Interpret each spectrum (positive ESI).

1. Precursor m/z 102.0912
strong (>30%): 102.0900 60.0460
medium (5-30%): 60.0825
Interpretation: Tentative composition C5H12NO+. RT 0.2 min.

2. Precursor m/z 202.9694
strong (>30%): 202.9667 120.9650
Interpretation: Likely salt cluster ion: C4H6O4Na2K+. RT 0.4 min.

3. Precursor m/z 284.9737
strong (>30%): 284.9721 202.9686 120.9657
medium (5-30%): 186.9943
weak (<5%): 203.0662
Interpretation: Reads as inorganic or metal-containing ion. RT 0.4 min.

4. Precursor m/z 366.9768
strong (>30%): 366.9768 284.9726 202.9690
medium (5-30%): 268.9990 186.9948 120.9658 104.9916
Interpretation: Reads as inorganic or metal-containing ion. RT 0.4 min.

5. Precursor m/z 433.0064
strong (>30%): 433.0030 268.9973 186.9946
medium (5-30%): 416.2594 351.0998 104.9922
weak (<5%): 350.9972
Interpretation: Likely salt cluster ion: C10H15O10Na6+. RT 0.4 min.

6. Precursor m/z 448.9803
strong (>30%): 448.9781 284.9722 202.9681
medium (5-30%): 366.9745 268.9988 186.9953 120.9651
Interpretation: Reads as inorganic or metal-containing ion. RT 0.4 min.

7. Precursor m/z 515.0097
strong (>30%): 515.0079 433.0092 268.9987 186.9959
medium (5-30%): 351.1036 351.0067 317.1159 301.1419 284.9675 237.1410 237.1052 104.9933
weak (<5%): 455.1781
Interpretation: Likely salt cluster ion: C12H18O12Na7+. RT 0.4 min.

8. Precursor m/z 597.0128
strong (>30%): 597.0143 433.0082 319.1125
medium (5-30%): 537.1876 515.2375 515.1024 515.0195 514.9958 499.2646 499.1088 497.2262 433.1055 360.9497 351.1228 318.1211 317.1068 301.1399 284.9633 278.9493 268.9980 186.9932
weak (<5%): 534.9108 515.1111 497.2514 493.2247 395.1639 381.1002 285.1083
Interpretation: Likely salt cluster ion: C14H21O14Na8+. This scan alone may not settle the call. RT 0.4 min.

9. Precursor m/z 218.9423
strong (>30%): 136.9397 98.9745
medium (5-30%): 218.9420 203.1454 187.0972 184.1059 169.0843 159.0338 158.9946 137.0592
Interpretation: Reads as inorganic or metal-containing ion. RT 0.4 min.

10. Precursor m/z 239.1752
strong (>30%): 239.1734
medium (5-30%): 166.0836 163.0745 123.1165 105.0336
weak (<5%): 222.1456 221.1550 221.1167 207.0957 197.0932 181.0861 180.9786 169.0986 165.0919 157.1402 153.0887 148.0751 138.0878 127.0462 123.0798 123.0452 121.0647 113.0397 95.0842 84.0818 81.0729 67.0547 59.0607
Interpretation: Ion formula C13H23N2O2+; adduct and structure open. This scan alone may not settle the call. RT 0.4 min.

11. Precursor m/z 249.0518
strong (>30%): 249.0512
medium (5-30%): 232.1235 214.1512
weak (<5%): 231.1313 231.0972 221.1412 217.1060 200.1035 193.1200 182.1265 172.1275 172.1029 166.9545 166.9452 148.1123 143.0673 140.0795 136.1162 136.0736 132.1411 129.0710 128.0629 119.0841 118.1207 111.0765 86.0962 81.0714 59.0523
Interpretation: Low-mass fragments fit 86.0962 C5H12N+. Commonly read as 86.0962 (leucine or isoleucine immonium), though other structures fit. RT 0.4 min.

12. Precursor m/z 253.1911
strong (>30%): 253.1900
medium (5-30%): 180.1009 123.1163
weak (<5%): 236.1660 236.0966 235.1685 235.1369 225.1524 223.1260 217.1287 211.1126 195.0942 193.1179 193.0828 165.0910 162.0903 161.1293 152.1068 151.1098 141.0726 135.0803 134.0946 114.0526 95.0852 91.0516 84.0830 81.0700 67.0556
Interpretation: Tentative composition C14H25N2O2+. This scan alone may not settle the call. RT 0.4 min.
Peak assignments: 253.1900: C14H25N2O2+ (precursor) | 180.1009: C10H14NO2+ loss of C4H11N | 165.0910: C10H13O2+ loss of C4H12N2 | 152.1068: C9H14NO+ | 135.0803: C9H11O+ | 123.1163: C9H15+ | 95.0852: C7H11+ | 81.0700: C6H9+
Possible structures for C14H24N2O2 [M+H]+ (probability): 1-(2,2,6,6-tetramethylpiperidin-4-yl)piperidine-2,6-dione, CC1(C)CC(N2C(=O)CCCC2=O)CC(C)(C)N1 (0.15) | CC1CC(=O)N(C2CC(C)(C)NC(C)(C)C2)C1=O (0.09) | none of these (0.76)

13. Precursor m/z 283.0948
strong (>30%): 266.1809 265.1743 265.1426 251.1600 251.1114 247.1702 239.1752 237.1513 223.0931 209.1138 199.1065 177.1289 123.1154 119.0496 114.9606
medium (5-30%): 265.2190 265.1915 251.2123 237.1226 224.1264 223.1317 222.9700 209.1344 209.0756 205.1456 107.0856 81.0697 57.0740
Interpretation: Low-mass fragments fit 107.0856 C8H11+, 81.0697 C6H9+. RT 0.4 min.

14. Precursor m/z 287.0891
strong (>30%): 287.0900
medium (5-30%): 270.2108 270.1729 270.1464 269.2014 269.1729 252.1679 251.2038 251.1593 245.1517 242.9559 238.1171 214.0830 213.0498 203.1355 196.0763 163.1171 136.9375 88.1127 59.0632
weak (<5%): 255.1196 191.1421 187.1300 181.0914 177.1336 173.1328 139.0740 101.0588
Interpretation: Low-mass fragments fit 88.1127 C5H14N+. RT 0.4 min.

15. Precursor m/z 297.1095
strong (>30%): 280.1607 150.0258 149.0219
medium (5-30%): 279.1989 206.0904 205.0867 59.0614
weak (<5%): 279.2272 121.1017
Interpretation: Tentative composition C18H17O4+. RT 0.4 min.

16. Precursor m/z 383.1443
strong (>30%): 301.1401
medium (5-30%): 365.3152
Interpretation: Candidate ion formulas, none certain: C17H23N2O8+ 0.11. RT 0.5 min.

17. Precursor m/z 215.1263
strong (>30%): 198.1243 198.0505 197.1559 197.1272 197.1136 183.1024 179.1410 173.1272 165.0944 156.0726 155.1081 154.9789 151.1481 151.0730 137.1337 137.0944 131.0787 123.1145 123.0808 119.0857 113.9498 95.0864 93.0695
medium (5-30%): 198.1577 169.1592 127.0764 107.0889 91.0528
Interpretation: Low-mass fragments fit 123.0808 C8H11O+, 93.0695 C7H9+. RT 0.5 min.

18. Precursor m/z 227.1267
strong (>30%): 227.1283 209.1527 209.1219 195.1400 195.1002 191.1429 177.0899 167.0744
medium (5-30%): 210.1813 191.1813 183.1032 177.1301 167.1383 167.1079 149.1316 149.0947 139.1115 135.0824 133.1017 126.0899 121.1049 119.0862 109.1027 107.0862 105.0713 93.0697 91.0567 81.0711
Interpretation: Tentative composition C12H19O4+. RT 0.5 min.

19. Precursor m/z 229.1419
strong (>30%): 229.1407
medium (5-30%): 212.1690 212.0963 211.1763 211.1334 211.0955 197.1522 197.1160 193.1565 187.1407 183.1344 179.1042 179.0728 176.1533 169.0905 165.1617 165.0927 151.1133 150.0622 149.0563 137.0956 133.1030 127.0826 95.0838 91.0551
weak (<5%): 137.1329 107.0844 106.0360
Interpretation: Precursor loses CH4O to 197.1160. Low-mass fragments fit 137.1329 C10H17+. RT 0.5 min.

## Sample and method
Source: Mus musculus
Study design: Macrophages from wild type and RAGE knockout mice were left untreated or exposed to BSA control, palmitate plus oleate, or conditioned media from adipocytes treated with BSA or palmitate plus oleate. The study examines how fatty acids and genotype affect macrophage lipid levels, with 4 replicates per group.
Sample: method: QTOF positive mode; treatment: adipocyte conditioned medium, BSA; genotype: RAGE knockout; material: macrophages
Data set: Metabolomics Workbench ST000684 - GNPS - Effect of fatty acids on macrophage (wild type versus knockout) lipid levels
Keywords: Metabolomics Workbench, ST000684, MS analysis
